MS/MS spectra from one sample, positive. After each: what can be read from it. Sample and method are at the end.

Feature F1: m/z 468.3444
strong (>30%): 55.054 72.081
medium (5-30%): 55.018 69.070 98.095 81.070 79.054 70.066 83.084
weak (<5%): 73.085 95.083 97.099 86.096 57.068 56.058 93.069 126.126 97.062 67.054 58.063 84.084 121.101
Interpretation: Tentative formulas, best first: C30H46NO3+ (score 0.60, explains 85%); C23H51NO6P+ (score 0.23, explains 85%). Assuming C30H46NO3+: fragment formulas: 98.095 C6H12N+, 97.099 C7H13+, 83.084 C6H11+, 81.070 C6H9+, 79.054 C6H7+, 72.081 C4H10N+, 70.066 C4H8N+, 69.070 C5H9+, 55.054 C4H7+, 55.018 C3H3O+. Retention time: 140 s.

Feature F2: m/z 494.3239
strong (>30%): 58.065 [C3H8N+]
medium (5-30%): 55.054 [C4H7+] 69.070 [C5H9+] 86.095 [C5H12N+] 81.071 57.033 [C3H5O+]
weak (<5%): 67.055 [C5H7+] 95.085 [C7H11+] 59.068 70.073 57.069 76.077 93.070 81.035 83.085
Interpretation: A weak lead: LPE 19:1, C24H48NO7P, [M+H]+. Retention time: 144 s.

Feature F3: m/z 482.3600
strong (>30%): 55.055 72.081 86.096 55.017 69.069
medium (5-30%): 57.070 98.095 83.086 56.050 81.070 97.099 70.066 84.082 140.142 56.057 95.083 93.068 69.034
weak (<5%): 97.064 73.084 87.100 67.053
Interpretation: Tentative formulas, best first: C31H48NO3+ (score 0.60, explains 92%); C24H53NO6P+ (score 0.18, explains 92%). Assuming C31H48NO3+: assigned ions: 140.142 C9H18N+, 98.095 C6H12N+, 97.099 C7H13+, 97.064 C6H9O+, 93.068 C7H9+, 86.096 C5H12N+, 84.082 C5H10N+, 83.086 C6H11+, 81.070 C6H9+, 72.081 C4H10N+, 70.066 C4H8N+, 69.069 C5H9+, 69.034 C4H5O+, 57.070 C4H9+, 56.050 C3H6N+, 55.055 C4H7+, 55.017 C3H3O+. Retention time: 144 s.

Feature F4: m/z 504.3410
strong (>30%): 55.017 [C3H3O+] 86.096 [C5H12N+] 95.084 [C7H11+] 58.065 [C3H8N+] 302.080
medium (5-30%): 240.168 105.030 73.087 348.099 87.096 55.053 [C4H7+] 168.076 [C5H15NO3P+] 342.207 343.058 73.095 360.128 69.068 167.074 334.658 354.213 70.066 [C4H8N+] 361.134
Interpretation: Ion formula probably C26H51NO6P+. This ion alone may not settle the call. Retention time: 145 s.

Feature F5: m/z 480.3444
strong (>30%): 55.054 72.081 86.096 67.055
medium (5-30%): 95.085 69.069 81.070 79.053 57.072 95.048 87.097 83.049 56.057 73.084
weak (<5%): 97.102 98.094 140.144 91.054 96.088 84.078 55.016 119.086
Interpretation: Tentative formulas, best first: C31H46NO3+ (score 0.49, explains 79%); C24H51NO6P+ (score 0.24, explains 79%). Fragments with one fitting formula: 86.096 C5H12N+, 81.070 C6H9+, 72.081 C4H10N+, 69.069 C5H9+, 67.055 C5H7+, 55.054 C4H7+. Commonly read as 86.096 (leucine or isoleucine immonium), though other structures fit. Retention time: 141 s.

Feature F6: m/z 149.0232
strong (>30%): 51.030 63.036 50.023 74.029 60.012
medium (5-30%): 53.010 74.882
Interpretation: Ion formula probably C8H5O3+. Much of the strong signal is not assigned to this ion. Retention time: 149 s.

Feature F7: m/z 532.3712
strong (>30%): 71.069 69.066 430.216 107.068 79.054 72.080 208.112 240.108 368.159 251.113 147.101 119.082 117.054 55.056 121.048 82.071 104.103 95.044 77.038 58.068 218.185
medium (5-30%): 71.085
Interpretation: Fragments with one fitting formula: 117.054 C5H9O3+, 107.068 C4H11O3+, 79.054 C6H7+, 72.080 C4H10N+, 71.085 C5H11+. Retention time: 153 s.

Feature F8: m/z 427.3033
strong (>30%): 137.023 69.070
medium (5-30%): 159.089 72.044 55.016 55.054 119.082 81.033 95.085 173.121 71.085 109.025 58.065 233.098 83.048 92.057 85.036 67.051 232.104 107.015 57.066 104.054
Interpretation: Fragments with one fitting formula: 72.044 C3H6NO+, 71.085 C5H11+, 69.070 C5H9+, 58.065 C3H8N+, 55.054 C4H7+. Retention time: 156 s.

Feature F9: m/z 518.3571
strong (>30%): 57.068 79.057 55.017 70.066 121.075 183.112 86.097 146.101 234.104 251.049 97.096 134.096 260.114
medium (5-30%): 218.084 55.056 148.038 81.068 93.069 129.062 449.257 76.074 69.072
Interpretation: Ion formula probably C27H53NO6P+. This ion alone may not settle the call. Retention time: 153 s.

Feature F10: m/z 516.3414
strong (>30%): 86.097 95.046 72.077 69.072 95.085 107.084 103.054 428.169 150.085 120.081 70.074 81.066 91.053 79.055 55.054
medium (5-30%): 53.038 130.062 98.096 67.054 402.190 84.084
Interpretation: Fragments with one fitting formula: 120.081 C8H10N+, 103.054 C8H7+, 98.096 C6H12N+, 95.085 C7H11+, 86.097 C5H12N+, 79.055 C6H7+, 55.054 C4H7+. Commonly read as 120.081 (phenylalanine immonium), 86.097 (leucine or isoleucine immonium), though other structures fit. Retention time: 146 s.

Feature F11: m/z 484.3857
strong (>30%): 57.070 [C4H9+] 55.052
medium (5-30%): 71.084 [C5H11+] 89.058 [C4H9O2+] 58.073 90.063 168.050 [C4H10NO6+] 408.098 88.034 87.046 413.782
weak (<5%): 169.911 73.067 83.086 [C6H11+] 85.097 181.090 72.080 147.063 193.087 195.091 120.042 215.202
Interpretation: C24H54NO8+; most likely C24H50O8 as [M+NH4]+. No structure assigned. This scan alone may not settle the call. Retention time: 139 s.
Chance of each structure for C24H50O8 [M+NH4]+: CCCCCCCCCCOCCOCCOCCOCCOCCOCCOCCO (0.39); not listed (0.61)

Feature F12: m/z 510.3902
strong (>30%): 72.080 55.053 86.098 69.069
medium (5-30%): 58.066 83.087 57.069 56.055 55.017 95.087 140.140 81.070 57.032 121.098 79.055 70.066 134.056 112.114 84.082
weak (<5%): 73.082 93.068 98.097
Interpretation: Tentative formulas, best first: C33H52NO3+ (score 0.37, explains 74%); C26H57NO6P+ (score 0.23, explains 77%). Fragments with one fitting formula: 95.087 C7H11+, 86.098 C5H12N+, 84.082 C5H10N+, 79.055 C6H7+, 72.080 C4H10N+, 70.066 C4H8N+, 69.069 C5H9+, 58.066 C3H8N+, 57.069 C4H9+, 57.032 C3H5O+, 55.053 C4H7+, 55.017 C3H3O+. Commonly read as 86.098 (leucine or isoleucine immonium), though other structures fit. Retention time: 155 s.

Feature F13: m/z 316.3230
strong (>30%): 70.065 [C4H8N+] 57.070 [C4H9+] 55.054 [C4H7+]
medium (5-30%): 58.066 [C3H8N+] 58.075 88.076 [C4H10NO+] 54.033 [C3H4N+] 68.051 74.057 56.050 [C3H6N+] 59.074 206.834
weak (<5%): 62.059 [C2H8NO+] 266.135 69.072 89.069 159.925
Interpretation: [M+H]+ of C19H41NO2; a weak lead is 2-[2-hydroxyethyl(pentadecyl)amino]ethanol, CCCCCCCCCCCCCCCN(CCO)CCO or something close to it. Retention time: 138 s.
Chance of each structure for C19H41NO2 [M+H]+: 2-[2-hydroxyethyl(pentadecyl)amino]ethanol, CCCCCCCCCCCCCCCN(CCO)CCO (0.54); not listed (0.46)

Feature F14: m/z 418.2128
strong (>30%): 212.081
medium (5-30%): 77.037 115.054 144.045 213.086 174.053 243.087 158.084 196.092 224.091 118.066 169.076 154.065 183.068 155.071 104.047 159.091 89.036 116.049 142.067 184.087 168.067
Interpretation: Fragments with one fitting formula: 115.054 C9H7+. Retention time: 147 s.

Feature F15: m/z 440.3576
strong (>30%): 57.069 [C4H9+] 55.054 [C4H7+] 72.081
medium (5-30%): 70.063 89.060 [C4H9O2+] 56.058 85.100 [C6H13+] 58.078 69.071 153.009 70.075 91.052 97.062 81.068 [C6H9+] 71.087 97.096
weak (<5%): 126.125 55.015 236.139 121.097 86.094 223.741
Interpretation: Ion formula probably C22H50NO7+. Retention time: 140 s.

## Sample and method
Organism: Antarctic bacteria
MS platform: Agilent QTOF
Medium: YES
Treatment: lipopolysaccharide (LPS)
Study: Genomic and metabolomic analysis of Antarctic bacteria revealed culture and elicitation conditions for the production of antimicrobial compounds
